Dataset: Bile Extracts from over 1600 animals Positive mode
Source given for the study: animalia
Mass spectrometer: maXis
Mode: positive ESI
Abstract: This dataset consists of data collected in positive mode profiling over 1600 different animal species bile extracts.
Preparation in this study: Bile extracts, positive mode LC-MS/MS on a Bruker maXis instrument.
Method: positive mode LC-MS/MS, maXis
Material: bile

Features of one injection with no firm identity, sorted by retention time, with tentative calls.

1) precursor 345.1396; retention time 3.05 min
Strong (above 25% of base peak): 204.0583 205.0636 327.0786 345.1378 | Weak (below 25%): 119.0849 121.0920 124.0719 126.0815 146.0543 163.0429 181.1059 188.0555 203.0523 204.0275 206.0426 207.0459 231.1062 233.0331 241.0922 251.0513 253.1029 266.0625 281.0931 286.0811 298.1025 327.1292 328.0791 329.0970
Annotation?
Ion formula probably C16H22N2NaO5+. Another ion of the same compound would help confirm this.
Peak formulas, by exact mass: m/z 345.1378 precursor; m/z 327.1292 C16H20N2NaO4+; m/z 298.1025 C15H17NNaO4+; m/z 253.1029 C11H18NaO5+; m/z 188.0555 C7H10NO5+; m/z 181.1059 C7H17O5+; m/z 124.0719 C5H11NNaO+; m/z 119.0849 C9H11+

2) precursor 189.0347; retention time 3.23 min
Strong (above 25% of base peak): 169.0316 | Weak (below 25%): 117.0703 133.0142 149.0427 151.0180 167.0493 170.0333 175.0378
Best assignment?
Ion formula probably C5H10NaO6+. Another ion of the same compound would help confirm this. Much of the strong signal is not assigned to this ion.

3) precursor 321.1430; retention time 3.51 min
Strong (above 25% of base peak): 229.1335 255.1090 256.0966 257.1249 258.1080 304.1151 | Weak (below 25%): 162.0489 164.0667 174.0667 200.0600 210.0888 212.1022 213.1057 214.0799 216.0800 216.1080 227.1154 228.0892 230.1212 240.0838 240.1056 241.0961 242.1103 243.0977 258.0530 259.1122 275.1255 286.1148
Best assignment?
Ion C16H21N2O5+, likely [M+H]+ of C16H20N2O5; structure open.
Peak formulas, by exact mass: m/z 304.1151 C16H18NO5+; m/z 256.0966 C15H14NO3+; m/z 243.0977 C10H15N2O5+; m/z 241.0961 C14H13N2O2+; m/z 229.1335 C14H17N2O+

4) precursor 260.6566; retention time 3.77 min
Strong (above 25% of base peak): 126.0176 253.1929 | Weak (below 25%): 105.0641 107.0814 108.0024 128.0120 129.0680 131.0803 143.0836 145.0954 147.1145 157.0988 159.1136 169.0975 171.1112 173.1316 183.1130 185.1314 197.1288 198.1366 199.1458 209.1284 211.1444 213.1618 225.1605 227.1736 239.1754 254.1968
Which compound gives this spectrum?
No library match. No formula scored well.

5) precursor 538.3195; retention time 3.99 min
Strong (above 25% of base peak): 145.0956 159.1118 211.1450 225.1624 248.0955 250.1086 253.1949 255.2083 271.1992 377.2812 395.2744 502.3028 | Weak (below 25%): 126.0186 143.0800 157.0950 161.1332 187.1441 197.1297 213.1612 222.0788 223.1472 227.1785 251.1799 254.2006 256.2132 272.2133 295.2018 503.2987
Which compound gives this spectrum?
Ion formula probably C29H48NO6S+. Class: Steroids and steroid derivatives.
Peak formulas, by exact mass: m/z 395.2744 C27H39S+; m/z 377.2812 C27H37O+; m/z 255.2083 C19H27+; m/z 253.1949 C19H25+; m/z 251.1799 C19H23+; m/z 248.0955 C10H18NO4S+; m/z 227.1785 C17H23+; m/z 225.1624 C17H21+; m/z 223.1472 C17H19+; m/z 222.0788 C8H16NO4S+; m/z 161.1332 C12H17+; m/z 126.0186 C5H4NO3+

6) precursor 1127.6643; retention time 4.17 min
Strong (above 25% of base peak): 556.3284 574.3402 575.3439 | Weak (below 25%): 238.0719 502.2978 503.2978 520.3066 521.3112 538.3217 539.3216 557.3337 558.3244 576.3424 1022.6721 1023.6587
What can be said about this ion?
Ion formula probably C58H96N4NaO16+. Another ion of the same compound would help confirm this. Much of the strong signal is not assigned to this ion.

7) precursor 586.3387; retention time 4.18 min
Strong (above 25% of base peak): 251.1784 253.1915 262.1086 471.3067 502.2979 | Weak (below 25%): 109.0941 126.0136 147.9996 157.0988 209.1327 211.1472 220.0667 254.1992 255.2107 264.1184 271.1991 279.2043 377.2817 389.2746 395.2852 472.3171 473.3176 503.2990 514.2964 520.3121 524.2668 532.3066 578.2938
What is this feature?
Ion C30H52NO8S+, likely [M+H]+ of C30H51NO8S; structure open. Class: Steroids and steroid derivatives. A better scan would help confirm this.
Peak formulas, by exact mass: m/z 532.3066 C30H46NO5S+; m/z 524.2668 C27H42NO7S+; m/z 520.3121 C29H46NO5S+; m/z 514.2964 C30H44NO4S+; m/z 502.2979 C29H44NO4S+; m/z 471.3067 C29H43O5+; m/z 377.2817 C27H37O+; m/z 255.2107 C19H27+; m/z 251.1784 C19H23+; m/z 211.1472 C16H19+; m/z 209.1327 C16H17+
Chance of each structure for C30H51NO8S [M+H]+: CC(C=CC(C)C1CC(O)C2C1(C)CCC1C3(C)CCC(O)CC3C(O)CC12O)C(C)C(=O)NCCS(=O)(=O)O, p=18%; CC(C=CC(C)C1CC(O)C2C3CC(O)C4(O)CC(O)CCC4(C)C3CCC12C)C(C)C(O)=NCCS(=O)(=O)O, p=13%; CC(C=CC(C)C1C(O)CC2C3C(O)CC4CC(O)CCC4(C)C3CC(O)C21C)C(C)C(=O)NCCS(=O)(=O)O (in silico), p=3%; none of these, p=66%

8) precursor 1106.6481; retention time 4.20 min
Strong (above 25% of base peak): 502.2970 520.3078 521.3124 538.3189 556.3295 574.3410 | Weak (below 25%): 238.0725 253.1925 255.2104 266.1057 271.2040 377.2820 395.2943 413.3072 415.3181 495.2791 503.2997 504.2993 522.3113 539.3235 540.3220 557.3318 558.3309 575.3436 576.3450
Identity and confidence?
Ion formula probably C56H100NO16S2+. Another ion of the same compound would help confirm this. Much of the strong signal is not assigned to this ion.

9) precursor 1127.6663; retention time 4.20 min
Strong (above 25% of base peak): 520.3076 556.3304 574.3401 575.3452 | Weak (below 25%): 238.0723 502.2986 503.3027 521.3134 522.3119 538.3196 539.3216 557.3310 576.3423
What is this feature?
Composition C58H96N4NaO16+; not identified further. Another ion of the same compound would help confirm this. Much of the strong signal is not assigned to this ion.

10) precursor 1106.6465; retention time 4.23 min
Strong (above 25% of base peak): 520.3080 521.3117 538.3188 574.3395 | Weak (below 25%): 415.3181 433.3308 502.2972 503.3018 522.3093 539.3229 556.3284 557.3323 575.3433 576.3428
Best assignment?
Ion formula probably C56H100NO16S2+. Another ion of the same compound would help confirm this. Much of the strong signal is not assigned to this ion.

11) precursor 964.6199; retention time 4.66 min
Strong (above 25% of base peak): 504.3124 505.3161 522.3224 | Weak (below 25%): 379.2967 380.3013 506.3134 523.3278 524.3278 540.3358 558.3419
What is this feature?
Ion formula probably C54H87NNaO12+. Another ion of the same compound would help confirm this.

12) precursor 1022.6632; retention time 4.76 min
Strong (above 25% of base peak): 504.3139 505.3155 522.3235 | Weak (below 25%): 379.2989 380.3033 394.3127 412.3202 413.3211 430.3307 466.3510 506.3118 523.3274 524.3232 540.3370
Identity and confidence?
Ion formula probably C56H93N3NaO12+. Another ion of the same compound would help confirm this.

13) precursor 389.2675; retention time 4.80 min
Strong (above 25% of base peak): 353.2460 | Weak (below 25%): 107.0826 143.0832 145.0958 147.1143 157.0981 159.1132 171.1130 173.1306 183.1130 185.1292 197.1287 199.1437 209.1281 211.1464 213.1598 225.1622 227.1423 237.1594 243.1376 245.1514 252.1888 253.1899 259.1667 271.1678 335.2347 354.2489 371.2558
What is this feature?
Composition C24H37O4+; not identified further. Class: Steroids and steroid derivatives. A better scan would help confirm this.
Peak formulas, by exact mass: m/z 371.2558 C24H35O3+; m/z 353.2460 C24H33O2+; m/z 335.2347 C24H31O+; m/z 271.1678 C18H23O2+; m/z 259.1667 C17H23O2+; m/z 245.1514 C16H21O2+; m/z 243.1376 C16H19O2+; m/z 227.1423 C16H19O+; m/z 225.1622 C17H21+; m/z 211.1464 C16H19+; m/z 173.1306 C13H17+

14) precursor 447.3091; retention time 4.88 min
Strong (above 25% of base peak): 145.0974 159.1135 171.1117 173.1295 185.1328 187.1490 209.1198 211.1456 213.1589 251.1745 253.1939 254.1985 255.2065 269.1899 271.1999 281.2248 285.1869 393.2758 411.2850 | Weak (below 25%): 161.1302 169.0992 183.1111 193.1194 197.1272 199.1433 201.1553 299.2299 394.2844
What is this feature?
Composition C27H43O5+; not identified further. Much of the strong signal is not assigned to this ion.

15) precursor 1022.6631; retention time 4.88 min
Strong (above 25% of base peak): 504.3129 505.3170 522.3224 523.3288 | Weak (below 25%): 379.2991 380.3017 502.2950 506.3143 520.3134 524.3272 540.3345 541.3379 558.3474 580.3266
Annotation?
Ion formula probably C56H93N3NaO12+. Another ion of the same compound would help confirm this.

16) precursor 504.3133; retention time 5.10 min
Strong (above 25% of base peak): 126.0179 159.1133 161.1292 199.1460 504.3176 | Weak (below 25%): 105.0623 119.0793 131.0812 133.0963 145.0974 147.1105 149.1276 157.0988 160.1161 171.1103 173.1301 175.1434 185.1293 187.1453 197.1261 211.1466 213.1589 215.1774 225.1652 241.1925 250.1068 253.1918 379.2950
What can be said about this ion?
Ion formula probably C29H46NO4S+. May be an in-source fragment. Much of the strong signal is not assigned to this ion.

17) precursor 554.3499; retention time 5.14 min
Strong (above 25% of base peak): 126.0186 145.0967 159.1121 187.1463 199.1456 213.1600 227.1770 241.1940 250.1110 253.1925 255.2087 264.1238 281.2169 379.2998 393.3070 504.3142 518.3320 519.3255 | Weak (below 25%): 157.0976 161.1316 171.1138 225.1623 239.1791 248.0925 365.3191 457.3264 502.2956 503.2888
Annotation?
Ion formula probably C30H52NO6S+. Class: Steroids and steroid derivatives.
Peak formulas, by exact mass: m/z 518.3320 C30H48NO4S+; m/z 504.3142 C29H46NO4S+; m/z 502.2956 C29H44NO4S+; m/z 457.3264 C29H45O4+; m/z 365.3191 C27H41+; m/z 255.2087 C19H27+; m/z 253.1925 C19H25+; m/z 250.1110 C10H20NO4S+; m/z 241.1940 C18H25+; m/z 239.1791 C18H23+; m/z 227.1770 C17H23+; m/z 225.1623 C17H21+; m/z 187.1463 C14H19+; m/z 161.1316 C12H17+; m/z 126.0186 C5H4NO3+

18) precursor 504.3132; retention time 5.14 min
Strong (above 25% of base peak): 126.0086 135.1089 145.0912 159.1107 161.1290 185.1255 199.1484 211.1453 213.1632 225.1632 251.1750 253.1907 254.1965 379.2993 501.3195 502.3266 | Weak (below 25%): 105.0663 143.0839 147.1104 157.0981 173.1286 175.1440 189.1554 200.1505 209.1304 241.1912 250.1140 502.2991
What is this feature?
Ion formula probably C29H46NO4S+. May be an in-source fragment.

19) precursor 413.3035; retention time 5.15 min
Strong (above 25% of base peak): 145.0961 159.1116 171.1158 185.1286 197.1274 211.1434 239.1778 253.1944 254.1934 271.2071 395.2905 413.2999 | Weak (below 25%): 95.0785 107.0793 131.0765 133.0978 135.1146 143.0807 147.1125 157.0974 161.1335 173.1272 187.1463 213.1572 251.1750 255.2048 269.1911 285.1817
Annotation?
Ion formula probably C27H41O3+. Much of the strong signal is not assigned to this ion.
